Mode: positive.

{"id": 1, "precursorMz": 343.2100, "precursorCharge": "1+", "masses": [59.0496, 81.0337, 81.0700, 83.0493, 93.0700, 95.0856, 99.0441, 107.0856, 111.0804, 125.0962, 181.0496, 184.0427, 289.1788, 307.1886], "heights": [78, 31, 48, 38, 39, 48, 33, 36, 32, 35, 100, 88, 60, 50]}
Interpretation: Mass differences fit 2 H2O to 307.1886, 3 H2O to 289.1788. Low-mass fragments fit 107.0856 C8H11+, 95.0856 C7H11+, 93.0700 C7H9+, 81.0700 C6H9+, 59.0496 C3H7O+. Formula: undetermined. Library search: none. Retention 3.0 min.

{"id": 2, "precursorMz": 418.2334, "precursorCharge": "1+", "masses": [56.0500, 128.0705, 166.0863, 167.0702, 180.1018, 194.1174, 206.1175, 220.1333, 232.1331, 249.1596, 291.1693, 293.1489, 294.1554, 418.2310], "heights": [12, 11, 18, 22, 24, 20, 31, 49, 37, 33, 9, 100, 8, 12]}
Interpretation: Best ion formula, uncertain: C22H32N3O5+. Confidence 0.56. Retention 2.9 min.
Annotated peaks: m/z 418.2310 precursor; m/z 293.1489 C15H21N2O4+; m/z 291.1693 C16H23N2O3+; m/z 249.1596 C14H21N2O2+; m/z 232.1331 C14H18NO2+; m/z 220.1333 C13H18NO2+; m/z 206.1175 C12H16NO2+; m/z 194.1174 C11H16NO2+; m/z 180.1018 C10H14NO2+; m/z 167.0702 C9H11O3+; m/z 166.0863 C9H12NO2+; m/z 128.0705 C6H10NO2+; m/z 56.0500 C3H6N+

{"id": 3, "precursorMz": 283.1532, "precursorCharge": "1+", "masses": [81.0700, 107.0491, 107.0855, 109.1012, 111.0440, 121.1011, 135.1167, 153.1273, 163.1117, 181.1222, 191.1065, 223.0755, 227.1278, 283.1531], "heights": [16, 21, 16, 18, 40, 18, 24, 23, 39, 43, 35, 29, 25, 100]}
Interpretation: Ion C15H23O5+, likely [M+H]+ of C15H22O5; structure open. A better scan would help confirm this. Confidence 0.79. Retention 2.8 min.
Possible structures for C15H22O5 [M+H]+ (probability): artemisinin, CC1CCC2C(C)C(=O)OC3OC4(C)CCC1C32OO4: 0.41; CC1C(=O)OC2OC3(C)CCC4(O)C(C)CCC1C24O3: 0.08; CC1C(=O)OC2OC3(C)CCC4(C)CCCC1C24OO3: 0.06; CC1CCC2C(C)C(=O)OC3OC4CC1C32OC4(C)O: 0.06; CC(C=CC1(O)C2(C)COC1(C)CC(O)C2)=CC(=O)O: 0.04; not listed: 0.35
Annotated peaks: m/z 283.1531 precursor; m/z 227.1278 C12H19O4+ loss of C3H4O; m/z 191.1065 C12H15O2+ loss of C3H8O3; m/z 181.1222 C11H17O2+; m/z 163.1117 C11H15O+; m/z 153.1273 C10H17O+; m/z 111.0440 C6H7O2+; m/z 109.1012 C8H13+; m/z 107.0855 C8H11+; m/z 107.0491 C7H7O+; m/z 81.0700 C6H9+

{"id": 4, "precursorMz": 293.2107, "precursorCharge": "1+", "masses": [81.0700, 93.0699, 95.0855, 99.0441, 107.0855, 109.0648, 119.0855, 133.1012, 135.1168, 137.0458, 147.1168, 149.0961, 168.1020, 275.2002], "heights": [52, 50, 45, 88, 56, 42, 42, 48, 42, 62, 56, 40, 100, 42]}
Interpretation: Ion C18H29O3+, likely [M+H]+ of C18H28O3; structure open. Confidence 0.80. Retention 2.9 min.
Annotated peaks: m/z 275.2002 C18H27O2+ loss of H2O; m/z 149.0961 C10H13O+; m/z 147.1168 C11H15+; m/z 119.0855 C9H11+; m/z 109.0648 C7H9O+; m/z 107.0855 C8H11+; m/z 99.0441 C5H7O2+; m/z 95.0855 C7H11+; m/z 93.0699 C7H9+; m/z 81.0700 C6H9+

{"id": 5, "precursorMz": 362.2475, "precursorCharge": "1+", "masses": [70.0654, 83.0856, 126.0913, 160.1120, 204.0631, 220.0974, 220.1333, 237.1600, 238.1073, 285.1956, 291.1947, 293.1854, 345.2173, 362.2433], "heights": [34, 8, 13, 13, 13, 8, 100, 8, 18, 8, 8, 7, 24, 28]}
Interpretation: Low-mass fragments fit 160.1120 C11H14N+, 83.0856 C6H11+, 70.0654 C4H8N+. Formula: undetermined. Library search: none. Retention 2.9 min.

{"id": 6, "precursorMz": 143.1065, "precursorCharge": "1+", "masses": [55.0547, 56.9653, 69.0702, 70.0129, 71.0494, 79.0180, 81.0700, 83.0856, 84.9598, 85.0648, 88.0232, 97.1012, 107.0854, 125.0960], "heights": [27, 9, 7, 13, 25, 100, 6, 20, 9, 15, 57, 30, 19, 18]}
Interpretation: Ion C8H15O2+, likely [M+H]+ of C8H14O2; structure open. Much of the strong signal is not assigned to this ion. Retention 3.0 min.

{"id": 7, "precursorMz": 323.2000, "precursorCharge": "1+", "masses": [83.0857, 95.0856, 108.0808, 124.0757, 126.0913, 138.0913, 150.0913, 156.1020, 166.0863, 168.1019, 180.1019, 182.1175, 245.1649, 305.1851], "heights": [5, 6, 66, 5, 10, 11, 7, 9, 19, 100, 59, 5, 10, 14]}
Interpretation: Low-mass fragments fit 108.0808 C7H10N+, 95.0856 C7H11+. Formula: undetermined. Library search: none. Retention 2.8 min.

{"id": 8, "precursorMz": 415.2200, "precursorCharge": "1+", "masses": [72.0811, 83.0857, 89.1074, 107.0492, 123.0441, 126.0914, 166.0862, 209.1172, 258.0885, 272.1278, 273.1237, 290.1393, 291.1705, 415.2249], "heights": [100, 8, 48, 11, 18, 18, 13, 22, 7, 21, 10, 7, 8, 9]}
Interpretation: Low-mass fragments fit 89.1074 C4H13N2+, 83.0857 C6H11+, 72.0811 C4H10N+. Formula: undetermined. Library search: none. Retention 3.1 min.

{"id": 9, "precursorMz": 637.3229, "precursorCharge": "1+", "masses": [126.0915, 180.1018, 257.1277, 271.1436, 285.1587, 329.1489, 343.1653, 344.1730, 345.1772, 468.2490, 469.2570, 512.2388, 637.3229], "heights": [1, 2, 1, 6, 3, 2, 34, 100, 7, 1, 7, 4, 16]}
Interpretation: Ion C34H45N4O8+, likely [2M+H]+ of C17H22N2O4; structure open. This ion alone may not settle the call. Confidence 0.82. Retention 3.0 min.
Annotated peaks: m/z 637.3229 precursor; m/z 512.2388 C27H34N3O7+; m/z 343.1653 C19H23N2O4+; m/z 271.1436 C16H19N2O2+

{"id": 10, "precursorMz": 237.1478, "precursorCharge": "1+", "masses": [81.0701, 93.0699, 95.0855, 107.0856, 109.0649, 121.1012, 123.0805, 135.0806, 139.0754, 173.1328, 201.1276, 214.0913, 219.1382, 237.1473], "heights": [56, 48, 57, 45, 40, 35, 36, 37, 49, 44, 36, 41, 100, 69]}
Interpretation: Mass differences fit H2O to 219.1382, 2 H2O to 201.1276, CH2O2 + H2O to 173.1328. Low-mass fragments fit 173.1328 C13H17+, 107.0856 C8H11+, 95.0855 C7H11+, 93.0699 C7H9+, 81.0701 C6H9+. Formula: undetermined. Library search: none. Retention 3.1 min.

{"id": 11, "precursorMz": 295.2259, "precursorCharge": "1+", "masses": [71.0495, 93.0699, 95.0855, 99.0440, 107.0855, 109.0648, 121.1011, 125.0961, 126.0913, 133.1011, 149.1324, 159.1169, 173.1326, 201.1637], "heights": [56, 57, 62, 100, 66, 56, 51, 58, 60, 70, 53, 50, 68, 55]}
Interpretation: Low-mass fragments fit 149.1324 C11H17+, 107.0855 C8H11+, 95.0855 C7H11+, 93.0699 C7H9+. Formula: undetermined. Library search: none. Retention 2.8 min.

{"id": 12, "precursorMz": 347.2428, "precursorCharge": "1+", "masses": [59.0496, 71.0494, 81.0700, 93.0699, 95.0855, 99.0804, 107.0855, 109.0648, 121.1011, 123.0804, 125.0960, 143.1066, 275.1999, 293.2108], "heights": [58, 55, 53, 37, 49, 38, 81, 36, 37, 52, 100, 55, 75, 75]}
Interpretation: Ion C18H35O6+, likely [M+H]+ of C18H34O6; structure open. Confidence 0.88. Retention 3.0 min.
Annotated peaks: m/z 293.2108 C18H29O3+ loss of 3 H2O; m/z 275.1999 C18H27O2+ loss of H8O4; m/z 143.1066 C8H15O2+; m/z 125.0960 C8H13O+; m/z 123.0804 C8H11O+; m/z 109.0648 C7H9O+; m/z 107.0855 C8H11+; m/z 99.0804 C6H11O+; m/z 95.0855 C7H11+; m/z 93.0699 C7H9+; m/z 81.0700 C6H9+; m/z 71.0494 C4H7O+; m/z 59.0496 C3H7O+

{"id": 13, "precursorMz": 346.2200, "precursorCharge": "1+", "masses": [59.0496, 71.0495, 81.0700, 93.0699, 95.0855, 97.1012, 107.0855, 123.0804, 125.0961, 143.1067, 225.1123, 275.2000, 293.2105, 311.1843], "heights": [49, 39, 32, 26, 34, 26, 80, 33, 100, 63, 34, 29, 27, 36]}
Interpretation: Best ion formula, uncertain: C17H32NO6+. Confidence 0.88. Retention 3.0 min.
Annotated peaks: m/z 311.1843 C17H27O5+ loss of H2O + NH3; m/z 143.1067 C8H15O2+; m/z 125.0961 C8H13O+; m/z 123.0804 C8H11O+; m/z 107.0855 C8H11+; m/z 97.1012 C7H13+; m/z 95.0855 C7H11+; m/z 93.0699 C7H9+; m/z 81.0700 C6H9+; m/z 71.0495 C4H7O+; m/z 59.0496 C3H7O+

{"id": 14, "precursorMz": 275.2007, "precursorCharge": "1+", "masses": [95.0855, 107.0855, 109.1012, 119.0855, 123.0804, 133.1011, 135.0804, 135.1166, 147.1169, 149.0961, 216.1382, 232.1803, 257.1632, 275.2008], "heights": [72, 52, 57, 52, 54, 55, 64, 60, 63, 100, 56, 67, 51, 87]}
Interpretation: Low-mass fragments fit 147.1169 C11H15+, 119.0855 C9H11+, 109.1012 C8H13+, 107.0855 C8H11+, 95.0855 C7H11+. Formula: undetermined. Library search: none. Retention 3.0 min.

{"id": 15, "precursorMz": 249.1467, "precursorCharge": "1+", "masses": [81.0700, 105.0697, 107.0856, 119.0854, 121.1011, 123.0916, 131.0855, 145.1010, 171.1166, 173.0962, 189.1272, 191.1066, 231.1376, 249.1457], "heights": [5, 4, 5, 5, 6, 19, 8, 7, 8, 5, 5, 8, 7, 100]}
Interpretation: Mass differences fit H2O to 231.1376. Low-mass fragments fit 171.1166 C13H15+, 145.1010 C11H13+, 131.0855 C10H11+, 119.0854 C9H11+, 107.0856 C8H11+, 105.0697 C8H9+, 81.0700 C6H9+. Formula: undetermined. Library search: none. Retention 3.0 min.

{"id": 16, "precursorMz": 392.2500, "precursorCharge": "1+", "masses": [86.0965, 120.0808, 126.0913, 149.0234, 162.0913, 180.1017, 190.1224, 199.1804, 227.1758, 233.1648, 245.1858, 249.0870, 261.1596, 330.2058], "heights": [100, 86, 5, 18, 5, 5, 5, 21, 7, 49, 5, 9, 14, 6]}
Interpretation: Low-mass fragments fit 120.0808 C8H10N+, 86.0965 C5H12N+. Formula: undetermined. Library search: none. Retention 3.0 min.

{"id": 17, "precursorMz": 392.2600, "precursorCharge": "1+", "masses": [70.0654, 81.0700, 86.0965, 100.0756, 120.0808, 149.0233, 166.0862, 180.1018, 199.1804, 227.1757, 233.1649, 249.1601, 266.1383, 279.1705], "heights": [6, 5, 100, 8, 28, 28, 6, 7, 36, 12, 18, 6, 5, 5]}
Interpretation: Low-mass fragments fit 120.0808 C8H10N+, 86.0965 C5H12N+, 81.0700 C6H9+, 70.0654 C4H8N+. Formula: undetermined. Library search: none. Retention 2.9 min.

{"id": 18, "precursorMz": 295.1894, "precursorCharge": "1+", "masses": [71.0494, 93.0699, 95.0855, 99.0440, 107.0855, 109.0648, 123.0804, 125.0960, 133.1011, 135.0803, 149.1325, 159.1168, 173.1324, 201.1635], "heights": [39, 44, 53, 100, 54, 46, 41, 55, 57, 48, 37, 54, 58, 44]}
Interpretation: Ion C17H27O4+, likely [M+H]+ of C17H26O4; structure open. Confidence 0.81. Retention 2.8 min.
Annotated peaks: m/z 201.1635 C15H21+ loss of C2H6O4; m/z 173.1324 C13H17+; m/z 159.1168 C12H15+; m/z 149.1325 C11H17+; m/z 135.0803 C9H11O+; m/z 125.0960 C8H13O+; m/z 123.0804 C8H11O+; m/z 109.0648 C7H9O+; m/z 107.0855 C8H11+; m/z 99.0440 C5H7O2+; m/z 95.0855 C7H11+; m/z 93.0699 C7H9+; m/z 71.0494 C4H7O+

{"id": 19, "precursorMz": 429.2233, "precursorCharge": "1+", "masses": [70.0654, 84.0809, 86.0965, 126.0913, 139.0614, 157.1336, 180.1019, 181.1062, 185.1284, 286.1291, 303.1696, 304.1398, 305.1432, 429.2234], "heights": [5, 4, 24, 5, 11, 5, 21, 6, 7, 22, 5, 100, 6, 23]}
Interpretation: Low-mass fragments fit 86.0965 C5H12N+. Formula: undetermined. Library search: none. Retention 2.8 min.

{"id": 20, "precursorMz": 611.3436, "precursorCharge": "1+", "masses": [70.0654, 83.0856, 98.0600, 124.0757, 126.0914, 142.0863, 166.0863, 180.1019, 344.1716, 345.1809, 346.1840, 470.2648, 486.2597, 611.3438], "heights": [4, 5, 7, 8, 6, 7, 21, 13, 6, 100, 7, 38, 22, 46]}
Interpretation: Ion C33H47N4O7+, likely [M+H]+ of C33H46N4O7; structure open. Confidence 0.88. Retention 2.9 min.
Possible structures for C33H46N4O7 [M+H]+ (probability): CCC1C(C=C2NC(Cc3[nH]c(CC4NC(=O)C(C(C)O)=C4C)c(C)c3CCC(=O)O)=C(CCC(=O)O)C2C)NC(=O)C1C: 0.09; CCC1C(CC2=NC(Cc3[nH]c(CC4NC(=O)C(CCO)=C4C)c(C)c3CCC(=O)O)C(CCC(=O)O)=C2C)NC(=O)C1C (in silico): 0.07; CCC1=C(C)C(Cc2[nH]c(Cc3[nH]c(CC4NC(=O)C(C)C4CCO)c(C)c3CCC(=O)O)c(CCC(=O)O)c2C)NC1=O (in silico): 0.04; not listed: 0.80
Annotated peaks: m/z 611.3438 precursor; m/z 486.2597 C26H36N3O6+; m/z 470.2648 C26H36N3O5+; m/z 345.1809 C19H25N2O4+; m/z 344.1716 C16H26NO7+; m/z 180.1019 C10H14NO2+; m/z 166.0863 C9H12NO2+; m/z 142.0863 C7H12NO2+; m/z 126.0914 C7H12NO+; m/z 124.0757 C7H10NO+; m/z 98.0600 C5H8NO+; m/z 83.0856 C6H11+; m/z 70.0654 C4H8N+

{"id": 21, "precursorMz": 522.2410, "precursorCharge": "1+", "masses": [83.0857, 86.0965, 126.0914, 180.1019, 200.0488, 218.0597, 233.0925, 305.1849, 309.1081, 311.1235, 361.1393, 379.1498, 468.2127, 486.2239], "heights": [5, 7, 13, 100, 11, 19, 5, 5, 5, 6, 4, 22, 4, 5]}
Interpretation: Low-mass fragments fit 86.0965 C5H12N+, 83.0857 C6H11+. Formula: undetermined. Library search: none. Retention 2.9 min.

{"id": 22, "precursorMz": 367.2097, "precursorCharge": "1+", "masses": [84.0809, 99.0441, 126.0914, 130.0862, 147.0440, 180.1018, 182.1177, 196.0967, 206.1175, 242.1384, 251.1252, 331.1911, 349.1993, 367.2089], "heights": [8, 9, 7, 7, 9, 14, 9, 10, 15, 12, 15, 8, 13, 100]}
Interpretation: Mass differences fit H2O to 349.1993. Low-mass fragments fit 84.0809 C5H10N+. Ranked ion formulas (unconfirmed): C15H31N2O8+ 0.08. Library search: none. Retention 3.0 min.

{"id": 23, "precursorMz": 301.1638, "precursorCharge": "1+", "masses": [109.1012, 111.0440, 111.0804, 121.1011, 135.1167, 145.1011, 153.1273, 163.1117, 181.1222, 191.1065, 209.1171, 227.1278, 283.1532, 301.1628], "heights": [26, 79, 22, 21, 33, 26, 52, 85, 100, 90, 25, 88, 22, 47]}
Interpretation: Best ion formula, uncertain: C15H25O6+. Confidence 0.88. Retention 2.8 min.
Annotated peaks: m/z 301.1628 precursor; m/z 283.1532 C15H23O5+ loss of H2O; m/z 227.1278 C12H19O4+ loss of C3H6O2; m/z 209.1171 C12H17O3+ loss of C3H8O3; m/z 191.1065 C12H15O2+; m/z 181.1222 C11H17O2+; m/z 163.1117 C11H15O+; m/z 153.1273 C10H17O+; m/z 145.1011 C11H13+; m/z 111.0804 C7H11O+; m/z 111.0440 C6H7O2+; m/z 109.1012 C8H13+

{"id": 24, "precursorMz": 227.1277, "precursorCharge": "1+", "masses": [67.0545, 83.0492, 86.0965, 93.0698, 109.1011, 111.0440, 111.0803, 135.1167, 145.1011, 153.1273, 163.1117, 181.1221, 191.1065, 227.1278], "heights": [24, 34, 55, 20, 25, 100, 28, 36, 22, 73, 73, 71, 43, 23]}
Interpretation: Mass differences fit 2 H2O to 191.1065, CH2O2 to 181.1221, CH2O2 + H2O to 163.1117, C2H2O3 to 153.1273. Low-mass fragments fit 109.1011 C8H13+, 93.0698 C7H9+, 86.0965 C5H12N+, 67.0545 C5H7+. Formula: undetermined. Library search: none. Retention 3.0 min.

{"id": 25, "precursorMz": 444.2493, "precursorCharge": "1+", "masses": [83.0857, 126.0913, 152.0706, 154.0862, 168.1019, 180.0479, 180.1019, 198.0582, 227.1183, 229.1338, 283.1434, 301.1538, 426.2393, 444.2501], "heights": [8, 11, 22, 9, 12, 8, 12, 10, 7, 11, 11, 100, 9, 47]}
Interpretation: Ion C24H34N3O5+, likely [M+H]+ of C24H33N3O5; structure open. Confidence 0.89. Retention 2.9 min.
Annotated peaks: m/z 444.2501 precursor; m/z 426.2393 C24H32N3O4+ loss of H2O; m/z 301.1538 C17H21N2O3+; m/z 283.1434 C17H19N2O2+; m/z 229.1338 C14H17N2O+; m/z 227.1183 C14H15N2O+; m/z 180.1019 C10H14NO2+; m/z 168.1019 C9H14NO2+; m/z 154.0862 C8H12NO2+; m/z 152.0706 C8H10NO2+; m/z 126.0913 C7H12NO+; m/z 83.0857 C6H11+

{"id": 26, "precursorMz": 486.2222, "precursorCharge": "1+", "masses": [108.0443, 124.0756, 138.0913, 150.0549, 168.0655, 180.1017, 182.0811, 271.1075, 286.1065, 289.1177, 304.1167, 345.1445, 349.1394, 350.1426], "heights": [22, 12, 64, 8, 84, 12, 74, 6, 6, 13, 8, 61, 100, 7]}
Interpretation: Ranked ion formulas (unconfirmed): C23H37NO8P+ 0.09. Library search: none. Retention 3.0 min.

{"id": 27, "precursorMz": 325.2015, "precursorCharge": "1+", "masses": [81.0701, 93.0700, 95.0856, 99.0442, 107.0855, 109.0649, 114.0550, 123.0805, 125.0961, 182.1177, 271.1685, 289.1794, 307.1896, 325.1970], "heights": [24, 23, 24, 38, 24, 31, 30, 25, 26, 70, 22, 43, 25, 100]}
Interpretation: Mass differences fit H2O to 307.1896, 2 H2O to 289.1794, 3 H2O to 271.1685. Low-mass fragments fit 114.0550 C5H8NO2+, 107.0855 C8H11+, 95.0856 C7H11+, 93.0700 C7H9+, 81.0701 C6H9+. Formula: undetermined. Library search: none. Retention 3.1 min.

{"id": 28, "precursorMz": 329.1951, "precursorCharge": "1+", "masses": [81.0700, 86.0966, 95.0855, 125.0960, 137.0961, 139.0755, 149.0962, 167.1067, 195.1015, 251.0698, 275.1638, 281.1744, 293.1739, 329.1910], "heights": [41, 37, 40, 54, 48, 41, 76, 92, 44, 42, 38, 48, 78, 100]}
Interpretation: Mass differences fit 2 H2O to 293.1739, 3 H2O to 275.1638. Low-mass fragments fit 95.0855 C7H11+, 86.0966 C5H12N+, 81.0700 C6H9+. Formula: undetermined. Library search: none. Retention 2.8 min.

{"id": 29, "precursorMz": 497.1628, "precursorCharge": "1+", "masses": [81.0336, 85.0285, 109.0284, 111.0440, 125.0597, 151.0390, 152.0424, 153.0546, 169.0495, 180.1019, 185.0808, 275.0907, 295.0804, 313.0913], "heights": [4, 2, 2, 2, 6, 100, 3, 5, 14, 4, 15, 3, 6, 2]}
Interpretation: [M+H]+ of C23H28O12; a weak lead is COc1cc(C(=O)OCC2OC(Oc3cc(OC)c(OC)c(OC)c3)C(O)C(O)C2O)ccc1O or something close to it. Class: Tannins. Confidence 0.53. Retention 3.0 min.
Possible structures for C23H28O12 [M+H]+ (probability): COc1cc(C(=O)OCC2OC(Oc3cc(OC)c(OC)c(OC)c3)C(O)C(O)C2O)ccc1O: 0.53; not listed: 0.47
Annotated peaks: m/z 295.0804 C14H15O7+; m/z 185.0808 C9H13O4+; m/z 169.0495 C8H9O4+; m/z 153.0546 C8H9O3+; m/z 151.0390 C8H7O3+; m/z 125.0597 C7H9O2+

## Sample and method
Species: Homo sapiens
Acquired on: Q Exactive
Sample: clinical group: healthy; extract: ethanol-water (9:1); material: feces; method: C18 positive ESI, Q Exactive
Dataset: Amerindians UrbanizationGradient
Tags: feces, urine, skin, urban
Accession: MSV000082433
